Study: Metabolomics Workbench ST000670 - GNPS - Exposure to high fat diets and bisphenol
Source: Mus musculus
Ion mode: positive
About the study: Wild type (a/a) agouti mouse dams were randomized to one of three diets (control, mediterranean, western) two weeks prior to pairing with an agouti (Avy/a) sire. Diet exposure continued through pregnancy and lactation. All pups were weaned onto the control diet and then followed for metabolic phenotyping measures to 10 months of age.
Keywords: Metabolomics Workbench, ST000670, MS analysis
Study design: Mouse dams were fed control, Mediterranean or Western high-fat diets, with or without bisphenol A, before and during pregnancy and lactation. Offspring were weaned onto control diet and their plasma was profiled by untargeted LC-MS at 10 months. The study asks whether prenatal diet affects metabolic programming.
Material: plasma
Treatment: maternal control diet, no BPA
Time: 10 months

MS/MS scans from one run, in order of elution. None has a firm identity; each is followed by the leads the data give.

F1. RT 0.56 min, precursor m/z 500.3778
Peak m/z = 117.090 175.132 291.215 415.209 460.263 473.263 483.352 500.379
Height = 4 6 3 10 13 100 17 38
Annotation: Tentative composition C24H54NO9+. Much of the strong signal is not assigned to this ion.

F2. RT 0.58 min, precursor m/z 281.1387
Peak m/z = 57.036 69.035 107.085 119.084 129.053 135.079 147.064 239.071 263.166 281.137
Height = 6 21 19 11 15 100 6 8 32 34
label = - - [C8H11+] - - [C9H11O+] [C6H11O4+] - - [C15H21O5+ (precursor)]
Annotation: Composition C15H21O5+; not identified further. This scan alone may not settle the call.
Chance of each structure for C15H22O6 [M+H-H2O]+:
- Cc1ccc(C2OC(CO)C(O)C(C(O)CO)O2)cc1C, p=24%
- Cc1ccc(C2OCC(O)C(C(O)C(O)CO)O2)cc1C, p=8%
- Cc1ccc(C2OCC(O)C(C(O)C(O)CO)O2)c(C)c1, p=6%
- none of these, p=62%

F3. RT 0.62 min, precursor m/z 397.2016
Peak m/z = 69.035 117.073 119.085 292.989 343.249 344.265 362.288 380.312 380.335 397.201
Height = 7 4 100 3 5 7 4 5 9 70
label = - - [C9H11+] - - - - - - [C24H29O5+ (precursor)]
Annotation: Composition C24H29O5+; not identified further. This scan alone may not settle the call.
Chance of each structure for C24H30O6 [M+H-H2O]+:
- Dimethyldibenzylidene sorbitol, Cc1ccc(C2OC3COC(c4ccc(C)c(C)c4)OC3C(C(O)CO)O2)cc1C, p=17%
- Cc1ccc(C)c(C2OC3COC(c4cc(C)ccc4C)OC3C(C(O)CO)O2)c1, p=6%
- none of these, p=77%

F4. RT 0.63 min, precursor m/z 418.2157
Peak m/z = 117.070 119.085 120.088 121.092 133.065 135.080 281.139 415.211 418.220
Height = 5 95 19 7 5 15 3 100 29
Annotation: Small ions: 119.085 C9H11+, 117.070 C9H9+. No confident formula. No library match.

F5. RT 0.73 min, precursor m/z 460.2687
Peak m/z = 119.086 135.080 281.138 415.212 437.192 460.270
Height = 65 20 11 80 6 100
label = [C9H11+] [C9H11O+] [C15H21O5+] [C24H31O6+ (loss of C2H7N)] - [C26H38NO6+ (precursor)]
Annotation: Tentative composition C26H38NO6+.

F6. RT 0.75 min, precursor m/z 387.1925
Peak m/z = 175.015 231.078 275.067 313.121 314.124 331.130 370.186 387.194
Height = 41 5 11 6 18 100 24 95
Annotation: Mass differences fit C4H8 to 331.130. Ranked ion formulas (unconfirmed): C19H32O6P+, score 0.35. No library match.

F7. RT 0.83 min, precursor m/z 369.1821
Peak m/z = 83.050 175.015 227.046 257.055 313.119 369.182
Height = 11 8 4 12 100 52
label = [C5H7O+] - - [C13H9N2O4+] [C17H17N2O4+ (loss of C4H8)] [C21H25N2O4+ (precursor)]
Annotation: Tentative composition C21H25N2O4+.

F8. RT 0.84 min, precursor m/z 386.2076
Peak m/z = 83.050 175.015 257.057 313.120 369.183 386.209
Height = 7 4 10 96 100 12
label = [C5H7O+] [C6H8O4P+] [C11H14O5P+] [C15H22O5P+ (loss of C4H11N)] [C19H30O5P+ (loss of NH3)] [C19H33NO5P+ (precursor)]
Annotation: Tentative composition C19H33NO5P+.

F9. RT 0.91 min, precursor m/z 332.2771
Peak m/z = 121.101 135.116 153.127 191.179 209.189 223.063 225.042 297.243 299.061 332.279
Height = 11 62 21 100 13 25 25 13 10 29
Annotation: Tentative composition C18H38NO4+. This scan alone may not settle the call. Much of the strong signal is not assigned to this ion.

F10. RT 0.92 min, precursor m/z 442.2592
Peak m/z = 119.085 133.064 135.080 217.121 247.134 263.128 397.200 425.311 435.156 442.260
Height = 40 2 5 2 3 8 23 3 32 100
label = [C9H11+] [C9H9O+] [C9H11O+] - [C15H19O3+] [C15H19O4+] [C24H29O5+ (loss of C2H7N)] - - [C26H36NO5+ (precursor)]
Annotation: Tentative composition C26H36NO5+.

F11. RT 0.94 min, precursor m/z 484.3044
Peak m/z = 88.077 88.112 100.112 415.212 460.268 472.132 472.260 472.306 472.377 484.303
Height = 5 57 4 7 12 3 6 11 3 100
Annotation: Small ions: 100.112 C6H14N+, 88.112 C5H14N+, 88.077 C4H10NO+. Ranked ion formulas (unconfirmed): C29H42NO5+, score 0.11. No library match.

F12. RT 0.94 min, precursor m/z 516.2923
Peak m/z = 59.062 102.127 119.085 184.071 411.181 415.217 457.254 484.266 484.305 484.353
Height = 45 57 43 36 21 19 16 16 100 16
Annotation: Mass differences fit CH4O to 484.266. Small ions: 102.127 C6H16N+. No confident formula. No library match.

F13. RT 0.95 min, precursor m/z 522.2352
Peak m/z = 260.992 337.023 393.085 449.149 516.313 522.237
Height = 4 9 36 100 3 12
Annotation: Ranked ion formulas (unconfirmed): C23H40NO10S+, score 0.18. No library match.

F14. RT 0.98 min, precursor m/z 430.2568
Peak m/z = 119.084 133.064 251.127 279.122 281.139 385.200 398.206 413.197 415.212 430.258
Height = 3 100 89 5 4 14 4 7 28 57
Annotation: Mass differences fit C2H7N to 385.200. Ranked ion formulas (unconfirmed): C25H36NO5+, score 0.14. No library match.

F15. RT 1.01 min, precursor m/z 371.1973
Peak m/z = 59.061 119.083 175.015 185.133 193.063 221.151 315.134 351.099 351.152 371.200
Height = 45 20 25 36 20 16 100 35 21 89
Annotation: Mass differences fit C4H8 to 315.134. Small ions: 59.061 C2H7N2+. No confident formula. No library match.

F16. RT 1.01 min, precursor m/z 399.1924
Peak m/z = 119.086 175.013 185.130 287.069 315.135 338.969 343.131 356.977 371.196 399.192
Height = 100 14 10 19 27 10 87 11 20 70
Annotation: Mass differences fit CO to 371.196, C4H8 to 343.131. Small ions: 119.086 C9H11+. No confident formula. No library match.

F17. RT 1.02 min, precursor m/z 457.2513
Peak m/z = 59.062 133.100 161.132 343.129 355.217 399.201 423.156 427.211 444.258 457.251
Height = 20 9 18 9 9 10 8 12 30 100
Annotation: Small ions: 161.132 C12H17+. No confident formula. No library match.

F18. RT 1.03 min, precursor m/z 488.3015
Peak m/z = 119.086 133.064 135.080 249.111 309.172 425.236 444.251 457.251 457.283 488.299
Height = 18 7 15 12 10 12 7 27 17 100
label = [C9H11+] [C9H9O+] [C9H11O+] [C14H17O4+] - - [C26H36O6+•] - [C27H39NO5+•] [C28H42NO6+ (precursor)]
Annotation: Tentative composition C28H42NO6+.

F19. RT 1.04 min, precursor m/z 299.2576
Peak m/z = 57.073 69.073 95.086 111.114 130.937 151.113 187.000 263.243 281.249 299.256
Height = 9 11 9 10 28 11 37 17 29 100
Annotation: Composition C18H35O3+; not identified further.

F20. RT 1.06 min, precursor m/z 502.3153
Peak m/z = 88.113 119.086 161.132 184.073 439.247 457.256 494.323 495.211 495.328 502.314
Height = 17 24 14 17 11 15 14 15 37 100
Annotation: Mass differences fit C2H7N to 457.256. Small ions: 119.086 C9H11+. No confident formula. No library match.

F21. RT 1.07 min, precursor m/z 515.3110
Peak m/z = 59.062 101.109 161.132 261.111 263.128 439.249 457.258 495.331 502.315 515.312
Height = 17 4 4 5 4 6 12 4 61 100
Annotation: Small ions: 161.132 C12H17+. No confident formula. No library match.

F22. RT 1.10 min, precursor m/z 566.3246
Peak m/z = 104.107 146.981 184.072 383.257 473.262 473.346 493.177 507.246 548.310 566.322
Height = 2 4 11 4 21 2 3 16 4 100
label = [C5H14NO+] [C2H5NaO4P+] - - [C22H43NaO7P+ (loss of C6H7N)] - - [C25H41NaO7P+ (loss of C3H9N)] [C28H48NNaO6P+ (loss of H2O)] [C28H50NNaO7P+ (precursor)]
Annotation: Tentatively the lipid LPC 20:4 (C28H50NO7P, [M+Na]+). This scan alone may not settle the call.

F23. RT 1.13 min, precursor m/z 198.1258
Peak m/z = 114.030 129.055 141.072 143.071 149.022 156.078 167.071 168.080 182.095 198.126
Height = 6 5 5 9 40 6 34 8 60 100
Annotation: Small ions: 129.055 C6H9O3+. No confident formula. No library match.

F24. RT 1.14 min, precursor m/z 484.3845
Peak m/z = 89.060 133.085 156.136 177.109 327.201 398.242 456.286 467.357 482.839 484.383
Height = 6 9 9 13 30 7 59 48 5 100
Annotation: Composition C24H54NO8+; not identified further. This scan alone may not settle the call.

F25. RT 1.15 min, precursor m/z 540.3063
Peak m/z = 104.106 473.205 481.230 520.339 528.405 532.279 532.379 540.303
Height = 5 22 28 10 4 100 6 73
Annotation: Tentative composition C26H48NNaO7P+. Much of the strong signal is not assigned to this ion.

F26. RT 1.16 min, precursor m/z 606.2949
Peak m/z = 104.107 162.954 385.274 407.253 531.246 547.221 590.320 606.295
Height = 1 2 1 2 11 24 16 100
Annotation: Tentative composition C30H50KNO7P+. Another ion of the same compound would help confirm this.

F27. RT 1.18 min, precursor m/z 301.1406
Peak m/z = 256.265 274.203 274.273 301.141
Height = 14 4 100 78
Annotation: Composition C16H22NaO4+; not identified further. This scan alone may not settle the call. Much of the strong signal is not assigned to this ion.

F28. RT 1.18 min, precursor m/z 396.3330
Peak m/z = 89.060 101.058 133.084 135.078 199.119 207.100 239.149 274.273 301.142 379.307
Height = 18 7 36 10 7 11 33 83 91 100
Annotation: Mass differences fit NH3 to 379.307. Small ions: 89.060 C4H9O2+. Commonly read as 89.060 (polyethylene glycol unit), though other structures fit. No confident formula. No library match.

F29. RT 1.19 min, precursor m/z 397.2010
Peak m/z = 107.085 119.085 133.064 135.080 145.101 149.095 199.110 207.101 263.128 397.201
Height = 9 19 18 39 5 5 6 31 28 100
label = [C8H11+] [C9H11+] [C9H9O+] [C9H11O+] [C11H13+] - [C14H15O+] [C12H15O3+] [C15H19O4+] [C24H29O5+ (precursor)]
Annotation: Tentative composition C24H29O5+.
Chance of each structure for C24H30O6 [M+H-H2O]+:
- Dimethyldibenzylidene sorbitol, Cc1ccc(C2OC3COC(c4ccc(C)c(C)c4)OC3C(C(O)CO)O2)cc1C, p=10%
- Cc1cc(C)cc(C2OC3COC(c4cc(C)cc(C)c4)OC3C(C(O)CO)O2)c1, p=3%
- none of these, p=87%

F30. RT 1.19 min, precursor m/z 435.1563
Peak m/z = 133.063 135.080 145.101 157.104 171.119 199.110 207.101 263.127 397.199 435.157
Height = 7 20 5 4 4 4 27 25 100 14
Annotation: Tentative composition C22H28O7P+. Possibly formed in the source. Much of the strong signal is not assigned to this ion.

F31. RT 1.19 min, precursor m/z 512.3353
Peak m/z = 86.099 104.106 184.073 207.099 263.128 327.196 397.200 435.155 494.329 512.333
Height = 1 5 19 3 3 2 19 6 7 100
label = - [C5H14NO+] [C5H15NO4P+] - [C15H19O4+] - [C17H34O8P+] - - [C24H51NO8P+ (precursor)]
Annotation: Tentatively the lipid LPC 16:0;O (C24H50NO8P, [M+H]+).

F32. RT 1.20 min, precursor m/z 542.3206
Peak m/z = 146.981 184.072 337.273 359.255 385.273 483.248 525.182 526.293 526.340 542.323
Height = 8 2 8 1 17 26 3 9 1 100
label = [C2H5NaO4P+] - - [C21H36NaO3+] - [C23H41NaO7P+ (loss of C3H9N)] - [C25H46NNaO7P+ (loss of CH4)] - [C26H50NNaO7P+ (precursor)]
Annotation: Tentatively the lipid LPC 18:2 (C26H50NO7P, [M+Na]+).

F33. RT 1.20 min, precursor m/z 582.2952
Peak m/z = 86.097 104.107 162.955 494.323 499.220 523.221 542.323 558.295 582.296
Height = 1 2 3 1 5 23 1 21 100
label = - [C5H14NO+] [C2H5KO4P+] - [C23H41KO7P+ (loss of C5H9N)] [C25H41KO7P+ (loss of C3H9N)] [C28H49NO7P+ (loss of HK)] - [C28H50KNO7P+ (precursor)]
Annotation: Tentative composition C28H50KNO7P+. Another ion of the same compound would help confirm this.

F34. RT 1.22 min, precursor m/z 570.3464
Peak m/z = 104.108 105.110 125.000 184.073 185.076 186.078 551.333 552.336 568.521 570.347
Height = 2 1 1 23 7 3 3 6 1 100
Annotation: Tentatively the lipid LPC 22:6 (C30H50NO7P, [M+H]+). The selected precursor is its M+2 isotope peak.
